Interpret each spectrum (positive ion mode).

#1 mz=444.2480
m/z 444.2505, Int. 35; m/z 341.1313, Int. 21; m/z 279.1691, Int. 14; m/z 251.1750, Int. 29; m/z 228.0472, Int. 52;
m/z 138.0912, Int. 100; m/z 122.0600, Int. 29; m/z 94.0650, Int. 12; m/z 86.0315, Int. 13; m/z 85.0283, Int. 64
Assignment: Small ions: 138.0912 C8H12NO+, 122.0600 C7H8NO+, 94.0650 C6H8N+, 85.0283 C4H5O2+. Retention time: 5.7 min.

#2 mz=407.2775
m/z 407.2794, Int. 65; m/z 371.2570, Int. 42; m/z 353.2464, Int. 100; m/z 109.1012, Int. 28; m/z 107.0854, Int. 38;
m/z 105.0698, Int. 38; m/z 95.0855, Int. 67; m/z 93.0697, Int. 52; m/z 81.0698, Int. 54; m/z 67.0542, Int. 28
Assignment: Precursor loses 2 H2O to 371.2570, 3 H2O to 353.2464. Small ions: 107.0854 C8H11+, 105.0698 C8H9+, 95.0855 C7H11+, 93.0697 C7H9+, 81.0698 C6H9+. Retention time: 5.7 min.

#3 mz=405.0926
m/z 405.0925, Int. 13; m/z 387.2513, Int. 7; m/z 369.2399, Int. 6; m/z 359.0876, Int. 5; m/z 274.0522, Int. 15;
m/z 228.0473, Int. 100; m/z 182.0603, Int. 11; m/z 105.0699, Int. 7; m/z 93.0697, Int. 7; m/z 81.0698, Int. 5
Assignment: Tentative composition C19H21N2O4S2+. Retention time: 5.8 min.

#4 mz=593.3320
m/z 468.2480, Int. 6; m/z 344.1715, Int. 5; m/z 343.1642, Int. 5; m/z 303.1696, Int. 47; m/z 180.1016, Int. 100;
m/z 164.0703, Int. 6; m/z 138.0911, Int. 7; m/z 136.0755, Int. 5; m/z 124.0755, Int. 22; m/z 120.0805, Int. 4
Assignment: Likely Urobilinogen, CCC1=C(C)C(Cc2[nH]c(Cc3[nH]c(CC4NC(=O)C(C)=C4CC)c(C)c3CCC(=O)O)c(CCC(=O)O)c2C)NC1=O (C33H44N4O6, [M+H]+). Class: Tetrapyrroles and derivatives. Retention time: 5.8 min.
Candidates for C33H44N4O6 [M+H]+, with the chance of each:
- Urobilinogen, CCC1=C(C)C(Cc2[nH]c(Cc3[nH]c(CC4NC(=O)C(C)=C4CC)c(C)c3CCC(=O)O)c(CCC(=O)O)c2C)NC1=O, p=71%
- CCC1=C(C)C(Cc2[nH]c(Cc3[nH]c(CC4NC(=O)C(CC)=C4C)c(C)c3CCC(=O)O)c(CCC(=O)O)c2C)NC1=O, p=6%
- other, p=23%

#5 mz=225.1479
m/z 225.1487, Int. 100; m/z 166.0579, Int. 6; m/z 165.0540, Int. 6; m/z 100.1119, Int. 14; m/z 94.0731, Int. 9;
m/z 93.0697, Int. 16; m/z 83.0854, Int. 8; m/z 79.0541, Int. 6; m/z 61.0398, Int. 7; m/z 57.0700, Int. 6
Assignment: C13H21O3+; most likely C13H20O3 as [M+H]+. No structure assigned. Retention time: 5.8 min.

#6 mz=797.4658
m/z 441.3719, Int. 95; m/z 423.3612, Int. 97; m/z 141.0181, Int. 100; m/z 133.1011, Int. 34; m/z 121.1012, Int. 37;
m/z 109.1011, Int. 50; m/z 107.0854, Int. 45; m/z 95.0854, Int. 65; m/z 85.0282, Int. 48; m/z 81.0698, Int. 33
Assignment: Tentatively Soyasaponin III, CC1(C)CC(O)C2(C)CCC3(C)C(=CCC4C5(C)CCC(OC6OC(C(=O)O)C(O)C(O)C6OC6OC(CO)C(O)C(O)C6O)C(C)(CO)C5CCC43C)C2C1 or a related isomer (C42H68O14, [M+H]+). Retention time: 5.8 min.
Candidates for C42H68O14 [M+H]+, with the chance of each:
- Soyasaponin III, CC1(C)CC(O)C2(C)CCC3(C)C(=CCC4C5(C)CCC(OC6OC(C(=O)O)C(O)C(O)C6OC6OC(CO)C(O)C(O)C6O)C(C)(CO)C5CCC43C)C2C1, p=29%
- other, p=71%

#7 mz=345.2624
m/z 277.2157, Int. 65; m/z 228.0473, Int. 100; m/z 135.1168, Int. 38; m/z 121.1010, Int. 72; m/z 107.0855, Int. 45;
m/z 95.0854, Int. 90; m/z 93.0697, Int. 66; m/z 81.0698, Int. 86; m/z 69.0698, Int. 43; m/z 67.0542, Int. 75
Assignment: C19H37O5+; most likely C19H36O5 as [M+H]+. No structure assigned. Class: Fatty Acyls. Retention time: 5.8 min.

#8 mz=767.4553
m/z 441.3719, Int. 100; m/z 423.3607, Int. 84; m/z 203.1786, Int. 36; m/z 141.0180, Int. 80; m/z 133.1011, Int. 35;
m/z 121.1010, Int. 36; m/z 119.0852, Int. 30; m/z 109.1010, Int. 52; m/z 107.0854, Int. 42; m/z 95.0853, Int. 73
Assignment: Likely Soyasaponin IV, CC1(C)CC(O)C2(C)CCC3(C)C(=CCC4C5(C)CCC(OC6OC(C(=O)O)C(O)C(O)C6OC6OCC(O)C(O)C6O)C(C)(CO)C5CCC43C)C2C1 or a close isomer (C41H66O13, [M+H]+). Class: Prenol lipids. Retention time: 5.9 min.
Candidates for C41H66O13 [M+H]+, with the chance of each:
- Soyasaponin IV, CC1(C)CC(O)C2(C)CCC3(C)C(=CCC4C5(C)CCC(OC6OC(C(=O)O)C(O)C(O)C6OC6OCC(O)C(O)C6O)C(C)(CO)C5CCC43C)C2C1, p=18%
- other, p=82%

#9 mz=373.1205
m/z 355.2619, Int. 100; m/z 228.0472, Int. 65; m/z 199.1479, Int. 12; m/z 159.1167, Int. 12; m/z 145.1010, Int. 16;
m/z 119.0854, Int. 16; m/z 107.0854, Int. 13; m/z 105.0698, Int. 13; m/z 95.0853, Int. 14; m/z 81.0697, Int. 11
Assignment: Small ions: 145.1010 C11H13+, 119.0854 C9H11+, 107.0854 C8H11+, 105.0698 C8H9+, 95.0853 C7H11+. Retention time: 5.9 min.

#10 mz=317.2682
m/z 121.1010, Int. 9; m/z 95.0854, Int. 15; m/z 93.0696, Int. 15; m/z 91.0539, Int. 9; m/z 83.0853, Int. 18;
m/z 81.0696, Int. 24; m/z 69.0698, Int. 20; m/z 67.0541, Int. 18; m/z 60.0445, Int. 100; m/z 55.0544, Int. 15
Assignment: The ion is C18H37O4+. Class: Fatty Acyls. Retention time: 6.0 min.

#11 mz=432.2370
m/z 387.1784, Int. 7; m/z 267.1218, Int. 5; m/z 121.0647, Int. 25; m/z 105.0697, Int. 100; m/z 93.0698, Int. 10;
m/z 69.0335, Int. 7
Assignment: Tentative composition C24H34NO6+. Retention time: 6.0 min.

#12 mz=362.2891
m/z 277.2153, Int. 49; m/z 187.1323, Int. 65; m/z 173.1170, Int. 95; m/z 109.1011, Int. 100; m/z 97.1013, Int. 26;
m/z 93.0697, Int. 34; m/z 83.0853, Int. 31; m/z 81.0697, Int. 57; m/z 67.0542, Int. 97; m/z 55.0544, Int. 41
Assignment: C19H40NO5+; most likely C19H36O5 as [M+NH4]+. No structure assigned. Class: Fatty Acyls. Retention time: 6.0 min.

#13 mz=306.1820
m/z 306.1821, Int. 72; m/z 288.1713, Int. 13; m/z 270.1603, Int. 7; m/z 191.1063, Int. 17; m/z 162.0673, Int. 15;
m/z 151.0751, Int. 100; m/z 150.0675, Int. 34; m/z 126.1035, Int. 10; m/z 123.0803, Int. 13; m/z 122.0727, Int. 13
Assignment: Precursor loses H2O to 288.1713. Small ions: 123.0803 C8H11O+. Tentative formulas, best first: C14H29NO4P+, score 0.26. Retention time: 6.0 min.

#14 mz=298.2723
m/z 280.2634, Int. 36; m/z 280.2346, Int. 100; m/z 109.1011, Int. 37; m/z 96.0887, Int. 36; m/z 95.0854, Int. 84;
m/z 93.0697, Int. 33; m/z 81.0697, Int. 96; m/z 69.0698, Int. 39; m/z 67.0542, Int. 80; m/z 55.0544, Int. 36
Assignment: The ion is C18H36NO2+. Retention time: 6.0 min.

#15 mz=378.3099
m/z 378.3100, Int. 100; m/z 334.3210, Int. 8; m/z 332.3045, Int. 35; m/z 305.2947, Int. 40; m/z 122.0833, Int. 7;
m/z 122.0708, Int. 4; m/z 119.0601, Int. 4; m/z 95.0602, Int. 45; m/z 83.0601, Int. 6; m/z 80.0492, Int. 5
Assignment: Precursor loses CO2 to 334.3210, CH2O2 to 332.3045. Small ions: 122.0708 C6H8N3+, 119.0601 C7H7N2+, 95.0602 C5H7N2+, 83.0601 C4H7N2+, 80.0492 C5H6N+. Tentative formulas, best first: C22H40N3O2+, score 0.66. The first would be C22H39N3O2 as [M+H]+. Retention time: 6.1 min.

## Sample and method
Source: Mus musculus
Acquired on: Q Exactive
Material: feces
Extract: 70% methanol
Genotype: heterozygous Baat knockout
Study: BAAT knockout mouse metabolome
MassIVE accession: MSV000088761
